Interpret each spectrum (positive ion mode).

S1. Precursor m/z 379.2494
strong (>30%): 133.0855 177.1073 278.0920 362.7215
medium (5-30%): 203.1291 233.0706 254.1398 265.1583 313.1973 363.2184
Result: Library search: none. Formula: undetermined. Eluted at 190 s.

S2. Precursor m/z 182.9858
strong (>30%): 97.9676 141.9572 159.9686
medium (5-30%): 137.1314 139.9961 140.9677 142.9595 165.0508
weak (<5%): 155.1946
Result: Likely inorganic or metal-containing ion. A better scan would help confirm this. Eluted at 190 s.

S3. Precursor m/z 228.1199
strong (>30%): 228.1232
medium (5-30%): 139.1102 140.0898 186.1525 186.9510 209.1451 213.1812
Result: Tentative composition C11H18NO4+. A better scan would help confirm this. Eluted at 192 s.

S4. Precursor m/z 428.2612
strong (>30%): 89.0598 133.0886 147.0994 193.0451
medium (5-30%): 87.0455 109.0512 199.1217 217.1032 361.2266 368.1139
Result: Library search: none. Formula: undetermined. By mass alone: 89.0598 C4H9O2+, 87.0455 C4H7O2+. Often a marker: 89.0598 (polyethylene glycol unit); isomers are possible. Eluted at 199 s.

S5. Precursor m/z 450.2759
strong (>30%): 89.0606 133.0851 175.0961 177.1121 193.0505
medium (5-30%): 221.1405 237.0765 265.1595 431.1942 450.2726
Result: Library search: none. Formula: undetermined. By mass alone: 89.0606 C4H9O2+. Often a marker: 89.0606 (polyethylene glycol unit); isomers are possible. Eluted at 201 s.

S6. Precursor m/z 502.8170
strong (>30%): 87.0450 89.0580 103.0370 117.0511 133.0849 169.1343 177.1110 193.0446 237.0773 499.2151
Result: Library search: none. Formula: undetermined. By mass alone: 103.0370 C4H7O3+, 89.0580 C4H9O2+, 87.0450 C4H7O2+. Often a marker: 89.0580 (polyethylene glycol unit); isomers are possible. Eluted at 208 s.

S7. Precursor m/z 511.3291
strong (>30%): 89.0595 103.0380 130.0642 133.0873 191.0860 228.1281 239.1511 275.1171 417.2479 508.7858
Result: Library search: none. Formula: undetermined. By mass alone: 103.0380 C4H7O3+, 89.0595 C4H9O2+. Often a marker: 89.0595 (polyethylene glycol unit); isomers are possible. Eluted at 208 s.

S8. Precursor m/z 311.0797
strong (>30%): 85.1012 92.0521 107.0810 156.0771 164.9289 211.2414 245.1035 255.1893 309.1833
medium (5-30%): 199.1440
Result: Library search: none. Formula candidates: C12H15N4O4S+ (score 0.15, explains 51%). By mass alone: 85.1012 C6H13+. Eluted at 212 s.

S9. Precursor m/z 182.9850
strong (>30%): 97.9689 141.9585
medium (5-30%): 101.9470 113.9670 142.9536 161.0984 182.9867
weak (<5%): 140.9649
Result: Likely inorganic or metal-containing ion. Eluted at 224 s.

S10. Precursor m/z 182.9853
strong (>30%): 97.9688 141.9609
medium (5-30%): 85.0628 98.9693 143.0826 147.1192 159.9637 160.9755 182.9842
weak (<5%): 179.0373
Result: Reads as iron adduct ion (FeC5H7N2O2+). Eluted at 227 s.

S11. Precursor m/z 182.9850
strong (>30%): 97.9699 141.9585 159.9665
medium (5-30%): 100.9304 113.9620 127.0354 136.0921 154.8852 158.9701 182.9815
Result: Likely inorganic or metal-containing ion. Eluted at 233 s.

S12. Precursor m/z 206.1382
strong (>30%): 206.1372 [C9H20NO4+ precursor]
medium (5-30%): 170.1182 [C9H16NO2+] 188.1270 [C9H18NO3+]
weak (<5%): 76.0758 [C3H10NO+] 134.8268 175.1226
Result: Tentatively Dexpanthenol, CC(C)(CO)C(O)C(=O)NCCCO (C9H19NO4, [M+H]+). Eluted at 235 s.
Candidates for C9H19NO4 [M+H]+, with the chance of each: Dexpanthenol, CC(C)(CO)C(O)C(=O)NCCCO: 66% | CC(O)CNC(=O)C(O)C(C)(C)CO (in silico): 6% | something else: 28%

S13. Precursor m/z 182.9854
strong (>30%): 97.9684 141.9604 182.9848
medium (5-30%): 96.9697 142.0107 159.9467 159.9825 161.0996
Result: Reads as iron adduct ion (FeC5H7N2O2+). A better scan would help confirm this. Eluted at 235 s.

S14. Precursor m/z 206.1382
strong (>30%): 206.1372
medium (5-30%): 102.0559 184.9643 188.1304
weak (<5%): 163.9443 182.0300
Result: Tentative composition C9H20NO4+. Eluted at 237 s.

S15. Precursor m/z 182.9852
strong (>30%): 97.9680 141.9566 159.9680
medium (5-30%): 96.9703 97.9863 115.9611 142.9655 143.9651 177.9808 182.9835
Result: Likely inorganic or metal-containing ion. Eluted at 237 s.

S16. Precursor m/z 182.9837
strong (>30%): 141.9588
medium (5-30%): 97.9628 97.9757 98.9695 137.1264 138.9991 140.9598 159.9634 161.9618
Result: Likely inorganic or metal-containing ion. A better scan would help confirm this. Eluted at 239 s.

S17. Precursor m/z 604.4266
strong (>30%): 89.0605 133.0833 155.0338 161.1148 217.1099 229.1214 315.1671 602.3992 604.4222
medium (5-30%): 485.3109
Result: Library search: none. Formula: undetermined. By mass alone: 89.0605 C4H9O2+. Often a marker: 89.0605 (polyethylene glycol unit); isomers are possible. Eluted at 240 s.

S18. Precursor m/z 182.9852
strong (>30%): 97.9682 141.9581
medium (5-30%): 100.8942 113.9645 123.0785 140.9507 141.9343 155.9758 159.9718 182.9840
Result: Likely inorganic or metal-containing ion. Eluted at 242 s.

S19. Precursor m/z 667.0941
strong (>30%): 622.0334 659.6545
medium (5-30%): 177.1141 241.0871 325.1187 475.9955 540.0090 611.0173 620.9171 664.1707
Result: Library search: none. Formula: undetermined. Neutral losses: C2H7N to 622.0334. Eluted at 243 s.

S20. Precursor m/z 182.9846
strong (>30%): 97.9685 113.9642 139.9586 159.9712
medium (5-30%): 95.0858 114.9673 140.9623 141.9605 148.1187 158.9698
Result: Likely inorganic or metal-containing ion. Eluted at 244 s.

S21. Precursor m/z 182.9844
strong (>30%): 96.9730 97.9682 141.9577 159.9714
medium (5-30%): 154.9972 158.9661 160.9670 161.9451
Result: Reads as iron adduct ion (FeC5H7N2O2+). Eluted at 246 s.

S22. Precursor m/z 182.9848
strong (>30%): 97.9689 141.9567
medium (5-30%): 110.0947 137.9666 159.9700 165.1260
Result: Reads as iron adduct ion (FeC5H7N2O2+). Eluted at 247 s.

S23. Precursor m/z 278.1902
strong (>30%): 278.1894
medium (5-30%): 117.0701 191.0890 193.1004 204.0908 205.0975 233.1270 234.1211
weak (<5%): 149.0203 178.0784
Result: Ion formula C20H24N+; adduct and structure open. A better scan would help confirm this. Eluted at 248 s.

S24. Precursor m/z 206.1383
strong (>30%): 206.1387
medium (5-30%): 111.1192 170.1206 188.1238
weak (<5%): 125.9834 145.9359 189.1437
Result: Tentative composition C9H20NO4+. A better scan would help confirm this. Eluted at 258 s.

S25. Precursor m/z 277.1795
strong (>30%): 277.1763 [C17H25O3+ precursor]
medium (5-30%): 83.0486 [C5H7O+] 139.1124 [C9H15O+] 211.9211 213.1660 [C16H21+] 214.1582 231.1746 [C16H23O+] 232.1840 241.1607 [C17H21O+] 259.1853
Result: Tentative composition C17H25O3+. Eluted at 259 s.

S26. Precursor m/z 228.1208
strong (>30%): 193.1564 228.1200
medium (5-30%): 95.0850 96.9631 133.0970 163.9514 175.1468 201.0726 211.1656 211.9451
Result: Tentative composition C9H19NNaO4+. This ion alone may not settle the call. Eluted at 266 s.

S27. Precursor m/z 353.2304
strong (>30%): 169.1000 [C13H13+] 243.2116 [C18H27+] 335.2244 [C20H31O4+]
medium (5-30%): 123.1069 155.1646 167.1062 [C10H15O2+] 219.8622 244.2209 289.2128 [C19H29O2+] 317.2039
Result: Tentatively 15-keto Prostaglandin E1, CCCCCC(=O)C=CC1C(O)CC(=O)C1CCCCCCC(=O)O (C20H32O5, [M+H]+). Eluted at 268 s.
Candidates for C20H32O5 [M+H]+, with the chance of each: 15-keto Prostaglandin E1, CCCCCC(=O)C=CC1C(O)CC(=O)C1CCCCCCC(=O)O: 58% | something else: 42%

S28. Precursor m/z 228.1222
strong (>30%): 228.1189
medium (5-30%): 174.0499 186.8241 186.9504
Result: Tentative composition C9H19NNaO4+. This ion alone may not settle the call. Eluted at 269 s.

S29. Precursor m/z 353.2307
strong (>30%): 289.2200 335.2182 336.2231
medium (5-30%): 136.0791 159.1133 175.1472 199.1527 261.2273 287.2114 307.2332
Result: Tentative composition C20H33O5+. Some main peaks are unassigned, so the spectrum may be mixed. Eluted at 272 s.

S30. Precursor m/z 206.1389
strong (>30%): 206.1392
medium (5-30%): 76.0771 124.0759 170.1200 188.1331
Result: Ion formula C9H20NO4+; adduct and structure open. A better scan would help confirm this. Eluted at 274 s.

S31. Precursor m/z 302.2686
strong (>30%): 266.2476 [C17H32NO+]
medium (5-30%): 109.0994 [C8H13+] 200.2284 249.2256 249.8905 257.1946 267.2532 284.2534 285.2521 302.2707 [C17H36NO3+ precursor]
Result: Tentative composition C17H36NO3+. Eluted at 275 s.
Candidates for C17H35NO3 [M+H]+, with the chance of each: 2-(hydroxymethyl)-6-undecylpiperidine-3,4-diol, CCCCCCCCCCCC1CC(O)C(O)C(CO)N1: 16% | 2-dodecyl-5-(hydroxymethyl)pyrrolidine-3,4-diol, CCCCCCCCCCCCC1NC(CO)C(O)C1O: 11% | 14-(2-hydroxypropylamino)tetradecanoic acid, CC(O)CNCCCCCCCCCCCCCC(=O)O: 9% | something else: 64%

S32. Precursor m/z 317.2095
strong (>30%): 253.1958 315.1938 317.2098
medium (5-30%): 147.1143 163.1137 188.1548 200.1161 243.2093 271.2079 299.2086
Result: Ion C20H29O3+, likely [M+H]+ of C20H28O3; structure open. Eluted at 276 s.

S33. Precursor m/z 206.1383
strong (>30%): 206.1377 [C9H20NO4+ precursor]
medium (5-30%): 102.0563 [C4H8NO2+] 117.9752 170.1196 171.1246 188.1287 [C9H18NO3+]
Result: Tentatively Dexpanthenol, CC(C)(CO)C(O)C(=O)NCCCO or a related isomer (C9H19NO4, [M+H]+). Eluted at 276 s.
Candidates for C9H19NO4 [M+H]+, with the chance of each: Dexpanthenol, CC(C)(CO)C(O)C(=O)NCCCO: 48% | something else: 52%

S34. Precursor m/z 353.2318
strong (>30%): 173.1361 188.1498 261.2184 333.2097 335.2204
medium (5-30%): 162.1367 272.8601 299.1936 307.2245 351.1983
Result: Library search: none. Formula: undetermined. Neutral losses: H2O to 335.2204, CH2O2 to 307.2245. Eluted at 277 s.

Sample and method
Organism: Homo sapiens
Mass spectrometer: maXis
Preparation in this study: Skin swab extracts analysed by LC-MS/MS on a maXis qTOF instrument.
This injection: material: skin swab extract
Title: skin swabs
Accession: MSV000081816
